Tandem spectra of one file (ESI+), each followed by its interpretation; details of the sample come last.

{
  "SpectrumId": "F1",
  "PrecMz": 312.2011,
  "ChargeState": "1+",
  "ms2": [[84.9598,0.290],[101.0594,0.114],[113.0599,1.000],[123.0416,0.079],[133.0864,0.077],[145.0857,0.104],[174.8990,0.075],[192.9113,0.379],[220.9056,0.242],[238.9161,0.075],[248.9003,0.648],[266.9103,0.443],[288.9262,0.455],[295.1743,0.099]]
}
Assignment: Fragments with one fitting formula: 133.0864 C6H13O3+, 113.0599 C6H9O2+, 101.0594 C5H9O2+. RT = 3.0 min

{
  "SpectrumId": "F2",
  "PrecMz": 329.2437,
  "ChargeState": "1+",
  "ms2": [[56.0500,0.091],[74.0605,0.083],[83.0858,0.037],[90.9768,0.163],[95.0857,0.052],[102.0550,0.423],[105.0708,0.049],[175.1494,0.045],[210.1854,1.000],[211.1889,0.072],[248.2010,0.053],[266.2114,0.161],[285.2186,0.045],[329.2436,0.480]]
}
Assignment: Tentative formulas, best first: C17H33N2O4+ (score 0.81, explains 69%). Top candidate: [M+H]+ of C17H32N2O4. If C17H33N2O4+: fragment formulas: 266.2114 C16H28NO2+, 248.2010 C16H26NO+, 210.1854 C13H24NO+, 105.0708 C8H9+, 102.0550 C4H8NO2+, 95.0857 C7H11+, 74.0605 C3H8NO+, 56.0500 C3H6N+. RT = 3.7 min

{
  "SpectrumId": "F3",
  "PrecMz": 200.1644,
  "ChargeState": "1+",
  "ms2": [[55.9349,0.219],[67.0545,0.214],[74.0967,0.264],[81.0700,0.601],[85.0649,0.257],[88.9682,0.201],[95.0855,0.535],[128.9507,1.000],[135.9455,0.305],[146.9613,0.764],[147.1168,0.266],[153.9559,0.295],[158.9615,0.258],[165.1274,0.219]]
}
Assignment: Best ion formula, uncertain: C11H22NO2+. Some main peaks are unassigned, so the spectrum may be mixed. RT = 3.8 min

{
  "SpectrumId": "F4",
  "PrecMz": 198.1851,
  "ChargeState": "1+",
  "ms2": [[57.0704,0.204,"C4H9+"],[69.0702,0.199,"C5H9+"],[74.0967,0.563,"C4H12N+"],[81.0701,0.243,"C6H9+"],[83.0858,0.485,"C6H11+"],[97.1011,0.292,"C7H13+"],[100.0757,0.271,"C5H10NO+ (loss of C7H14)"],[106.9919,0.256],[125.0026,1.000],[158.0033,0.488],[163.1481,0.544,"C12H19+ (loss of H2O + NH3)"],[176.0133,0.315],[181.1584,0.307,"C12H21O+ (loss of NH3)"],[198.1855,0.284,"precursor"]]
}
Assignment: The ion is C12H24NO+. Another ion of the same compound would help confirm this. RT = 4.0 min

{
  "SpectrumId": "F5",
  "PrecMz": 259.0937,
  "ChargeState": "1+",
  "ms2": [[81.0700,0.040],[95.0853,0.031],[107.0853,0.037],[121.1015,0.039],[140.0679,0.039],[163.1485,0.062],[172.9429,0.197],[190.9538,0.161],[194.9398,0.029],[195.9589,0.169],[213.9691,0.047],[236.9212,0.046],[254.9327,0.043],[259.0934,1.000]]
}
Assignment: Reads as inorganic or metal-containing ion. RT = 4.2 min

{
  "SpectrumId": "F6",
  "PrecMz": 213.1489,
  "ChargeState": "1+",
  "ms2": [[57.0340,0.269,"C3H5O+"],[67.0546,0.261,"C5H7+"],[69.0701,0.269,"C5H9+"],[81.0700,0.397,"C6H9+"],[82.9449,0.290],[83.0217,0.347],[85.1012,0.531,"C6H13+"],[88.0757,1.000],[95.0855,0.729,"C7H11+"],[113.0962,0.848,"C7H13O+"],[149.1327,0.291,"C11H17+ (loss of CH2O2 + H2O)"],[149.9402,0.309],[153.1273,0.529,"C10H17O+ (loss of C2H4O2)"],[161.1325,0.266]]
}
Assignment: The ion is C12H21O3+. RT = 4.2 min

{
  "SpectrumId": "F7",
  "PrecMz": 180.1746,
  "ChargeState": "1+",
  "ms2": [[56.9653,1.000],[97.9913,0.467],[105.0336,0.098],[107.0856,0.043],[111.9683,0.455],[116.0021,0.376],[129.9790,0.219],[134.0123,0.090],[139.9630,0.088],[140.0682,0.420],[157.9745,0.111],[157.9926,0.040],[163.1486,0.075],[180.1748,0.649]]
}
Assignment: Best ion formula, uncertain: C12H22N+. May be an in-source fragment. Some main peaks are unassigned, so the spectrum may be mixed. RT = 4.3 min

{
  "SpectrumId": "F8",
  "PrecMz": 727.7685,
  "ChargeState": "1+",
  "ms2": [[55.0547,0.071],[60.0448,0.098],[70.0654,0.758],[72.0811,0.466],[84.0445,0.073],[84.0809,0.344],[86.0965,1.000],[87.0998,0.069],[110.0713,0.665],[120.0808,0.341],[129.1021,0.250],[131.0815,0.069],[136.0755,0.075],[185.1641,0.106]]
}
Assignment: Fragments with one fitting formula: 136.0755 C8H10NO+, 131.0815 C5H11N2O2+, 129.1021 C6H13N2O+, 120.0808 C8H10N+, 110.0713 C5H8N3+, 86.0965 C5H12N+, 84.0809 C5H10N+, 84.0445 C4H6NO+, 72.0811 C4H10N+, 70.0654 C4H8N+, 60.0448 C2H6NO+, 55.0547 C4H7+. RT = 4.4 min

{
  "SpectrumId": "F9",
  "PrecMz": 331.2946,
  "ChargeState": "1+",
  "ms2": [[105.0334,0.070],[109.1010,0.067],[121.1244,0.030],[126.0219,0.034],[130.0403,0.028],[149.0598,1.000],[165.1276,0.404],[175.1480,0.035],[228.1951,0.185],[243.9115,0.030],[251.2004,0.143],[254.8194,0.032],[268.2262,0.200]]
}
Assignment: Fragments with one fitting formula: 109.1010 C8H13+. Tentative formulas, best first: C18H39N2O3+ (score 0.39, explains 62%). RT = 4.5 min

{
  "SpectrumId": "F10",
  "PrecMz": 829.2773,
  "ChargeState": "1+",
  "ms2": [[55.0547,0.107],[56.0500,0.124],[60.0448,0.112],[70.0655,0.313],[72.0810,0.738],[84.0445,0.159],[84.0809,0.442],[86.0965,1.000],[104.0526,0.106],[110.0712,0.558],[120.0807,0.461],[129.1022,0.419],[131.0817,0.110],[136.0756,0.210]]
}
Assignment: Fragments with one fitting formula: 136.0756 C8H10NO+, 131.0817 C5H11N2O2+, 129.1022 C6H13N2O+, 120.0807 C8H10N+, 110.0712 C5H8N3+, 86.0965 C5H12N+, 84.0809 C5H10N+, 84.0445 C4H6NO+, 72.0810 C4H10N+, 70.0655 C4H8N+, 60.0448 C2H6NO+, 56.0500 C3H6N+, 55.0547 C4H7+. RT = 4.6 min

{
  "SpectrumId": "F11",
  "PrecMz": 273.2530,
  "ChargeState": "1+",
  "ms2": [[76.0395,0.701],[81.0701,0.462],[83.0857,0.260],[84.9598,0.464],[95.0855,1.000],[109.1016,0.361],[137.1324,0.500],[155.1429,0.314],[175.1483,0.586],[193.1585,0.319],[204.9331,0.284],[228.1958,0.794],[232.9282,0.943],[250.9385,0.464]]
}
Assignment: Mass differences fit C2H7N to 228.1958. Fragments with one fitting formula: 155.1429 C10H19O+, 83.0857 C6H11+, 76.0395 C2H6NO2+. RT = 4.7 min

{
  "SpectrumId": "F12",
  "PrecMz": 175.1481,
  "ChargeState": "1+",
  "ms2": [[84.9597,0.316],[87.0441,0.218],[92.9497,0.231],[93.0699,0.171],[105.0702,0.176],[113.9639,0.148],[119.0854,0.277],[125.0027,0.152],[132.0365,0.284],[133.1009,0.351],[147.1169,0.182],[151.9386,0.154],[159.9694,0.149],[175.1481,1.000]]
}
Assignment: The ion is C13H19+. RT = 4.7 min

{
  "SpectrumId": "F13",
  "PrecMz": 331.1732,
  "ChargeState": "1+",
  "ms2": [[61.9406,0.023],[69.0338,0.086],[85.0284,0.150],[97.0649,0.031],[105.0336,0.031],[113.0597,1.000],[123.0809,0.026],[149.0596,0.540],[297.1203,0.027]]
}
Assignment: Fragments with one fitting formula: 113.0597 C6H9O2+, 85.0284 C4H5O2+, 69.0338 C4H5O+. Tentative formulas, best first: C20H27O2S+ (score 0.23, explains 90%); C14H28NaO7+ (score 0.15, explains 90%). RT = 5.0 min

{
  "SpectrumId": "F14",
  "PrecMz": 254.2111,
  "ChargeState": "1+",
  "ms2": [[67.0546,0.205,"C5H7+"],[76.0395,0.290,"C2H6NO2+"],[81.0701,0.343,"C6H9+"],[95.0855,0.499,"C7H11+"],[109.1012,0.205,"C8H13+"],[121.0648,0.283,"C8H9O+"],[121.1015,0.193,"C9H13+"],[161.1327,0.230,"C12H17+ (loss of C3H11NO2)"],[162.0441,0.271],[193.1225,1.000],[194.1254,0.310],[208.2054,0.309,"C14H26N+ (loss of CH2O2)"],[237.1475,0.244],[254.2113,0.823,"precursor"]]
}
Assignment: The ion is C15H28NO2+. RT = 5.0 min

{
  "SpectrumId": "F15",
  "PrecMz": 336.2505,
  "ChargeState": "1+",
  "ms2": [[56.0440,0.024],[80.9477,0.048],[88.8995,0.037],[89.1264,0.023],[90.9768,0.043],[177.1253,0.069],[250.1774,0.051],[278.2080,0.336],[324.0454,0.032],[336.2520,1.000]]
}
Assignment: Ion C18H35NNaO3+, likely [M+Na]+ of C18H35NO3; structure open. RT = 5.2 min

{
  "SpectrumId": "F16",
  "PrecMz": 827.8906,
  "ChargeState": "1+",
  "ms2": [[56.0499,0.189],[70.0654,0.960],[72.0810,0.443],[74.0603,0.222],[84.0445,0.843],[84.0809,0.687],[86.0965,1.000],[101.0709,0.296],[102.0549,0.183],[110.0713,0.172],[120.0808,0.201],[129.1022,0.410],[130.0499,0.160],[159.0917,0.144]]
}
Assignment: Fragments with one fitting formula: 159.0917 C10H11N2+, 130.0499 C5H8NO3+, 129.1022 C6H13N2O+, 120.0808 C8H10N+, 110.0713 C5H8N3+, 102.0549 C4H8NO2+, 101.0709 C4H9N2O+, 86.0965 C5H12N+, 84.0809 C5H10N+, 84.0445 C4H6NO+, 74.0603 C3H8NO+, 72.0810 C4H10N+, 70.0654 C4H8N+, 56.0499 C3H6N+. RT = 5.2 min

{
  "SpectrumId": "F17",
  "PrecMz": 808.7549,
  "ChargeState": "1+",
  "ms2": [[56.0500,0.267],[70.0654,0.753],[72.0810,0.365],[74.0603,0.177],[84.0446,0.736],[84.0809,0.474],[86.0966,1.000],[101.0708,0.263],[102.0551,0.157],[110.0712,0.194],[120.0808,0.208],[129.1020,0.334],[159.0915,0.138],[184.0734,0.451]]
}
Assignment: Fragments with one fitting formula: 159.0915 C10H11N2+, 129.1020 C6H13N2O+, 120.0808 C8H10N+, 110.0712 C5H8N3+, 102.0551 C4H8NO2+, 101.0708 C4H9N2O+, 86.0966 C5H12N+, 84.0809 C5H10N+, 84.0446 C4H6NO+, 74.0603 C3H8NO+, 72.0810 C4H10N+, 70.0654 C4H8N+, 56.0500 C3H6N+. RT = 5.3 min

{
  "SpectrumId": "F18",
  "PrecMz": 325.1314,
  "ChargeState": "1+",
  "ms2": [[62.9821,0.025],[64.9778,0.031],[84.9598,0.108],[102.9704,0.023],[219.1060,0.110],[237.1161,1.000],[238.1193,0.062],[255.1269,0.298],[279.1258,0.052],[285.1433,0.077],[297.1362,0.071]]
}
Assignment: Likely calcium adduct ion: CaC15H25O5+. RT = 5.7 min

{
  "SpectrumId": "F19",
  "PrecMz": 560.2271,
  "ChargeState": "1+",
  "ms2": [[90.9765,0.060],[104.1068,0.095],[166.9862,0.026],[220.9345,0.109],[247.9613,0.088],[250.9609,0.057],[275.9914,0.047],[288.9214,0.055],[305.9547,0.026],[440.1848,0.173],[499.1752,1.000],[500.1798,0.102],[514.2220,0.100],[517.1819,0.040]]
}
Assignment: Mass differences fit CH2O2 to 514.2220. Fragments with one fitting formula: 104.1068 C5H14NO+. RT = 6.2 min

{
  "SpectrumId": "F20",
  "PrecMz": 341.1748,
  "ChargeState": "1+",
  "ms2": [[52.9131,0.056],[57.0700,0.050,"C4H9+"],[80.9481,0.159],[90.9769,0.144],[105.0699,1.000,"C8H9+"],[119.1072,0.064,"C6H15O2+"],[170.9570,0.084],[286.9921,0.066],[318.2054,0.070]]
}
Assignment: Best ion formula, uncertain: C21H25O4+. RT = 6.5 min.
Structure candidates for C21H24O4 [M+H]+, most likely first: bis(2-phenylethyl) pentanedioate, O=C(CCCC(=O)OCCc1ccccc1)OCCc1ccccc1 (0.11) | 1-O-pentyl 2-O-(2-phenylethyl) benzene-1,2-dicarboxylate, CCCCCOC(=O)c1ccccc1C(=O)OCCc1ccccc1 (0.06) | not listed (0.83)

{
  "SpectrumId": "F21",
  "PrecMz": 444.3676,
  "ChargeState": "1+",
  "ms2": [[85.0285,1.000,"C4H5O2+"],[90.9766,0.120],[105.0696,0.084,"C8H9+"],[112.1421,0.055],[117.9592,0.076],[132.0767,0.091],[145.0497,0.063,"C6H9O4+"],[444.3666,0.488,"precursor"]]
}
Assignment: Best ion formula, uncertain: C25H50NO5+. RT = 6.7 min

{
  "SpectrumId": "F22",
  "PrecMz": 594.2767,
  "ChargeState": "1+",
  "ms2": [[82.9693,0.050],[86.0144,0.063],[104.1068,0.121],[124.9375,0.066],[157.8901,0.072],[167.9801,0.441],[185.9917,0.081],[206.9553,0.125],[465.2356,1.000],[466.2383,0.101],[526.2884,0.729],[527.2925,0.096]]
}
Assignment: Mass differences fit C5H7NO3 to 465.2356. Fragments with one fitting formula: 104.1068 C5H14NO+. RT = 6.9 min

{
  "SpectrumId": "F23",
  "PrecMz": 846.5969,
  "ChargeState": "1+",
  "ms2": [[57.0703,0.057,"C4H9+"],[71.0732,0.058],[71.0860,0.048,"C5H11+"],[81.0698,0.047,"C6H9+"],[85.1010,0.045,"C6H13+"],[86.0965,0.688,"C5H12N+"],[95.0858,0.047,"C7H11+"],[109.1010,0.045,"C8H13+"],[146.9817,1.000],[162.9556,0.072],[184.0736,0.416,"C5H15NO4P+"],[231.2275,0.045],[663.5338,0.124],[787.5291,0.062,"C46H76O8P+ (loss of C3H9N)"]]
}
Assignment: Best ion formula, uncertain: C49H85NO8P+. The call may need more than this one scan. RT = 7.9 min
